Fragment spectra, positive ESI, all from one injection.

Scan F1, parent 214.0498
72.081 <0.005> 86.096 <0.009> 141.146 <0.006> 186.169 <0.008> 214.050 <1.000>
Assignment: Ion formula C12H8NO3+; adduct and structure open. This scan alone may not settle the call.

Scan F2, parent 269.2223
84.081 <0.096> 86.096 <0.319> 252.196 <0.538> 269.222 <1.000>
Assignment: Likely formula C15H28N2O2 ([M+H]+, ion C15H29N2O2+).
Candidates for C15H28N2O2 [M+H]+, with the chance of each: 10-oxo-10-piperidin-1-yldecanamide, NC(=O)CCCCCCCCC(=O)N1CCCCC1: 0.44; other: 0.56
Peaks: m/z 84.081 C5H10N+ (loss of C10H19NO2); m/z 86.096 C5H12N+ (loss of C10H17NO2); m/z 252.196 C15H26NO2+ (loss of NH3); m/z 269.222 precursor

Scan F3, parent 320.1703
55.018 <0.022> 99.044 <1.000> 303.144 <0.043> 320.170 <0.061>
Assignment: Likely Tetraethylene glycol diacrylate, C=CC(=O)OCCOCCOCCOCCOC(=O)C=C (C14H22O7, [M+NH4]+).
Candidates for C14H22O7 [M+NH4]+, with the chance of each: Tetraethylene glycol diacrylate, C=CC(=O)OCCOCCOCCOCCOC(=O)C=C: 0.74; other: 0.26
Peaks: m/z 99.044 C5H7O2+ (piece *CCOC(=O)C=C); m/z 303.144 C14H23O7+ (loss of NH3); m/z 320.170 precursor

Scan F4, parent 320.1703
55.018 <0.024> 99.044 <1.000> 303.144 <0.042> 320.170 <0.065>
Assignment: Likely Tetraethylene glycol diacrylate, C=CC(=O)OCCOCCOCCOCCOC(=O)C=C (C14H22O7, [M+NH4]+).
Candidates for C14H22O7 [M+NH4]+, with the chance of each: Tetraethylene glycol diacrylate, C=CC(=O)OCCOCCOCCOCCOC(=O)C=C: 0.74; other: 0.26
Peaks: m/z 99.044 C5H7O2+ (piece *CCOC(=O)C=C); m/z 303.144 C14H23O7+ (loss of NH3); m/z 320.170 precursor

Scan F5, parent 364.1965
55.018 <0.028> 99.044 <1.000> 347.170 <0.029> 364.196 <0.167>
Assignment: Likely C=CC(=O)OCCOCCOCCOCCOCCOC(=O)C=C (C16H26O8, [M+NH4]+).
Candidates for C16H26O8 [M+NH4]+, with the chance of each: C=CC(=O)OCCOCCOCCOCCOCCOC(=O)C=C: 0.74; other: 0.26
Peaks: m/z 99.044 C5H7O2+ (piece *CCOC(=O)C=C); m/z 364.196 precursor

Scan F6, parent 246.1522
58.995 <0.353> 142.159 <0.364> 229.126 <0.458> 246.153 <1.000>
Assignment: Likely formula C12H23NO2S ([M+H]+, ion C12H24NO2S+).
Peaks: m/z 58.995 C2H3S+ (loss of C10H21NO2); m/z 142.159 C9H20N+ (loss of C3H4O2S); m/z 229.126 C12H21O2S+ (loss of NH3); m/z 246.153 precursor

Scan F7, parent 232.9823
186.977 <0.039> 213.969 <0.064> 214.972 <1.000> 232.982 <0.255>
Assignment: Likely inorganic or metal-containing ion. This scan alone may not settle the call.

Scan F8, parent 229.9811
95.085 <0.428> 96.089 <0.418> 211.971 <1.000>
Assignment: Likely formula C8H8BrNO2 ([M+H]+, ion C8H9BrNO2+).
Peaks: m/z 211.971 C8H7BrNO+ (loss of H2O)

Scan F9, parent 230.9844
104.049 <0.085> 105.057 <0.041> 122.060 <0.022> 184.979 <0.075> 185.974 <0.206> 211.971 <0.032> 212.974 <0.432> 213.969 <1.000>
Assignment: Ion formula C8H9BrNO2+; adduct and structure open. What was isolated is the M+1 isotope of that ion.

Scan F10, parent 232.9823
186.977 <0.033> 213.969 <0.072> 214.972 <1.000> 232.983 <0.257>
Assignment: Likely inorganic or metal-containing ion. This scan alone may not settle the call.

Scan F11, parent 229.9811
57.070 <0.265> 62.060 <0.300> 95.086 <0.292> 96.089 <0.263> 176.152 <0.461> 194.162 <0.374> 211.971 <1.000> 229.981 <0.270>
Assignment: Ion formula C8H9BrNO2+; adduct and structure open. This scan alone may not settle the call.

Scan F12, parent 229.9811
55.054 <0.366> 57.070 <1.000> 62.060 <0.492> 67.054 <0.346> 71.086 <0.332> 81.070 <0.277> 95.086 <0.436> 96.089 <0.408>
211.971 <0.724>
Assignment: Best ion formula, uncertain: C8H9BrNO2+. This scan alone may not settle the call.

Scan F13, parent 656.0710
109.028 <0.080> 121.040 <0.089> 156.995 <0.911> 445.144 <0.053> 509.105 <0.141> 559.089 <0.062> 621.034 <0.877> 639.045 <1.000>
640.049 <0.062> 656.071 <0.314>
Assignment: Precursor loses NH3 to 639.045, H2O + NH3 to 621.034. By mass alone: 109.028 C6H5O2+.

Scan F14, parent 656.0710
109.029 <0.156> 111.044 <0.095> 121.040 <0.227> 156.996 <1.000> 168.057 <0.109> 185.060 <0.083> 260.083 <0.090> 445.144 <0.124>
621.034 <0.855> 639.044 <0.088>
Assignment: Precursor loses H2O + NH3 to 621.034. By mass alone: 111.044 C6H7O2+, 109.029 C6H5O2+.

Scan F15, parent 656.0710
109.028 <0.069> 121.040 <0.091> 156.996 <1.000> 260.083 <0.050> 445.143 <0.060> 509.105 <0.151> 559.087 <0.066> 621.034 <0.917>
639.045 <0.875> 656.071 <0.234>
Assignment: Precursor loses NH3 to 639.045, H2O + NH3 to 621.034. By mass alone: 109.028 C6H5O2+.

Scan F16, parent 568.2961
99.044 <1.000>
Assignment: Likely formula C25H42O13 ([M+NH4]+, ion C25H46NO13+).
Peaks: m/z 99.044 C5H7O2+

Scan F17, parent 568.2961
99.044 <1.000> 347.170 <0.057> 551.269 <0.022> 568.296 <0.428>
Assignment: Likely formula C25H42O13 ([M+NH4]+, ion C25H46NO13+).
Peaks: m/z 99.044 C5H7O2+; m/z 347.170 C16H27O8+; m/z 568.296 precursor

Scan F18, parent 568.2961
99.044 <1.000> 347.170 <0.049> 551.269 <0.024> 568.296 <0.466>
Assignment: Likely formula C25H42O13 ([M+NH4]+, ion C25H46NO13+).
Peaks: m/z 99.044 C5H7O2+; m/z 347.170 C16H27O8+; m/z 568.296 precursor

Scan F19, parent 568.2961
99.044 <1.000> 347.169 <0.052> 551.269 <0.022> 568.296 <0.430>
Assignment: Likely formula C25H42O13 ([M+NH4]+, ion C25H46NO13+).
Peaks: m/z 99.044 C5H7O2+; m/z 347.169 C16H27O8+; m/z 568.296 precursor

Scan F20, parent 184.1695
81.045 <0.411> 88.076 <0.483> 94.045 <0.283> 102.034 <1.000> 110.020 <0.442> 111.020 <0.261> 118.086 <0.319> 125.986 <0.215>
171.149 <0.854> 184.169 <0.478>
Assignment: By mass alone: 88.076 C4H10NO+.

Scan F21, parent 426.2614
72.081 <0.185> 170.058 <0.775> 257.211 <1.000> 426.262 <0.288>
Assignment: Tentatively CCCCCCOC(COC(=O)CCCCC)COP(=O)(O)OCCN(C)C or a related isomer (C19H40NO7P, [M+H]+). Class: Glycerophospholipids. This scan alone may not settle the call.
Candidates for C19H40NO7P [M+H]+, with the chance of each: CCCCCCOC(COC(=O)CCCCC)COP(=O)(O)OCCN(C)C: 0.16; CCCCCCCCCCCC(=O)OCC(O)COP(=O)(O)OCCN(C)C (in silico): 0.09; other: 0.75
Peaks: m/z 72.081 C4H10N+; m/z 170.058 C4H13NO4P+; m/z 257.211 C15H29O3+ (loss of C4H12NO4P); m/z 426.262 precursor

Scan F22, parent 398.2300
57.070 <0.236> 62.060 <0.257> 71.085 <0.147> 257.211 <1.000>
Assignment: Likely formula C17H36NO7P ([M+H]+, ion C17H37NO7P+). Class: Glycerophospholipids.
Peaks: m/z 57.070 C4H9+; m/z 62.060 C2H8NO+; m/z 71.085 C5H11+; m/z 257.211 C15H29O3+ (loss of C2H8NO4P)

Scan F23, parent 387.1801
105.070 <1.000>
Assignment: Best ion formula, uncertain: C22H27O6+.
Peaks: m/z 105.070 C8H9+

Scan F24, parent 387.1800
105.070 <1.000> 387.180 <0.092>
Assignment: [M+H]+ of C22H26O6; best candidate, uncertain: Cc1ccc(C2OC3COC(c4ccc(C)cc4)OC3C(C(O)CO)O2)cc1.
Candidates for C22H26O6 [M+H]+, with the chance of each: Cc1ccc(C2OC3COC(c4ccc(C)cc4)OC3C(C(O)CO)O2)cc1: 0.59; other: 0.41
Peaks: m/z 105.070 C8H9+; m/z 387.180 precursor

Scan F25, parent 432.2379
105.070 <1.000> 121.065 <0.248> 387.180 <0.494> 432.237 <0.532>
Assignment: Best ion formula, uncertain: C24H34NO6+.
Peaks: m/z 105.070 C8H9+; m/z 121.065 C8H9O+; m/z 387.180 C22H27O6+ (loss of C2H7N); m/z 432.237 precursor

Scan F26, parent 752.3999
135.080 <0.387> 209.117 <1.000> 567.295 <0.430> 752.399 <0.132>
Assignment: Likely formula C42H54O11 ([M+NH4]+, ion C42H58NO11+). Class: Benzene and substituted derivatives.
Candidates for C42H54O11 [M+NH4]+, with the chance of each: CC(C)(c1ccc(OCC(O)CO)cc1)c1ccc(OCC(O)COCC(O)COc2ccc(C(C)(C)c3ccc(OCC(O)CO)cc3)cc2)cc1 (in silico): 0.15; CC(C)(c1ccc(OCC(O)CO)cc1)c1ccc(OCC(O)COC(CO)COc2ccc(C(C)(C)c3ccc(OCC(O)CO)cc3)cc2)cc1: 0.07; other: 0.78
Peaks: m/z 135.080 C9H11O+; m/z 209.117 C12H17O3+; m/z 567.295 C33H43O8+ (loss of C9H15NO3); m/z 752.399 precursor

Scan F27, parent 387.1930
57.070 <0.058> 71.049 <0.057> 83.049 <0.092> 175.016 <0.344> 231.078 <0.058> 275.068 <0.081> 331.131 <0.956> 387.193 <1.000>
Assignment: Precursor loses C4H8 to 331.131. Tentative formulas, best first: C19H32O6P+ 0.59; C24H28NaO3+ 0.08. Assuming C19H32O6P+: main product ions: 331.131 C15H24O6P+, 275.068 C11H16O6P+, 231.078 C10H16O4P+, 175.016 C6H8O4P+, 83.049 C5H7O+, 71.049 C4H7O+, 57.070 C4H9+.

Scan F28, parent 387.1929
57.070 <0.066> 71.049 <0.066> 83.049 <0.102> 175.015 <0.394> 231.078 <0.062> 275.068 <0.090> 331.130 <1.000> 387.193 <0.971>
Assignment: Best ion formula, uncertain: C21H27N2O5+.

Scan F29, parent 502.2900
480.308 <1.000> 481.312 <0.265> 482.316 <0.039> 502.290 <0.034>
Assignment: Best ion formula, uncertain: C23H46NNaO7P+. This scan alone may not settle the call. Much of the strong signal is not assigned to this ion.

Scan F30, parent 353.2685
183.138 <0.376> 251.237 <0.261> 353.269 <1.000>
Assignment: Best ion formula, uncertain: C21H37O4+.
Peaks: m/z 183.138 C11H19O2+ (loss of C10H18O2); m/z 251.237 C17H31O+ (loss of C4H6O3); m/z 353.269 precursor

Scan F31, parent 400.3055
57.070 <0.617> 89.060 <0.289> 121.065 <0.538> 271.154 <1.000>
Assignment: Likely Triton X-45(n=4), CC(C)(C)CC(C)(C)c1ccc(OCCOCCOCCOCCO)cc1 (C22H38O5, [M+NH4]+). Class: Benzene and substituted derivatives.
Candidates for C22H38O5 [M+NH4]+, with the chance of each: Triton X-45(n=4), CC(C)(C)CC(C)(C)c1ccc(OCCOCCOCCOCCO)cc1: 0.73; other: 0.27
Peaks: m/z 57.070 C4H9+ (piece *C(C)(C)C); m/z 121.065 C8H9O+; m/z 271.154 C14H23O5+ (piece *c1ccc(OCCOCCOCCOCCO)cc1)

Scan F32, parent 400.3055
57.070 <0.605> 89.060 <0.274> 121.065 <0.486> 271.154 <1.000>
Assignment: Likely Triton X-45(n=4), CC(C)(C)CC(C)(C)c1ccc(OCCOCCOCCOCCO)cc1 (C22H38O5, [M+NH4]+). Class: Benzene and substituted derivatives.
Candidates for C22H38O5 [M+NH4]+, with the chance of each: Triton X-45(n=4), CC(C)(C)CC(C)(C)c1ccc(OCCOCCOCCOCCO)cc1: 0.73; other: 0.27
Peaks: m/z 57.070 C4H9+ (piece *C(C)(C)C); m/z 121.065 C8H9O+; m/z 271.154 C14H23O5+ (piece *c1ccc(OCCOCCOCCOCCO)cc1)

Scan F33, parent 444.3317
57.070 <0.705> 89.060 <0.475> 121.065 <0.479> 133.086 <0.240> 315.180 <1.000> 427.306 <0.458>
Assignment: Likely CC(C)(C)CC(C)(C)c1ccc(OCCOCCOCCOCCOCCO)cc1 (C24H42O6, [M+NH4]+).
Candidates for C24H42O6 [M+NH4]+, with the chance of each: CC(C)(C)CC(C)(C)c1ccc(OCCOCCOCCOCCOCCO)cc1: 0.75; other: 0.25
Peaks: m/z 57.070 C4H9+ (piece *C(C)(C)C); m/z 121.065 C8H9O+; m/z 315.180 C16H27O6+ (piece *c1ccc(OCCOCCOCCOCCOCCO)cc1); m/z 427.306 C24H43O6+ (loss of NH3)

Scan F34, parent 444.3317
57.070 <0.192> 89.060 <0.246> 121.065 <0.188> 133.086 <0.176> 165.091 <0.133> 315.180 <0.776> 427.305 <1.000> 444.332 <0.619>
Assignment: Likely CC(C)(C)CC(C)(C)c1ccc(OCCOCCOCCOCCOCCO)cc1 (C24H42O6, [M+NH4]+). Class: Benzene and substituted derivatives.
Candidates for C24H42O6 [M+NH4]+, with the chance of each: CC(C)(C)CC(C)(C)c1ccc(OCCOCCOCCOCCOCCO)cc1: 0.75; other: 0.25
Peaks: m/z 57.070 C4H9+ (piece *C(C)(C)C); m/z 121.065 C8H9O+; m/z 165.091 C10H13O2+; m/z 315.180 C16H27O6+ (piece *c1ccc(OCCOCCOCCOCCOCCO)cc1); m/z 427.305 C24H43O6+ (loss of NH3); m/z 444.332 precursor
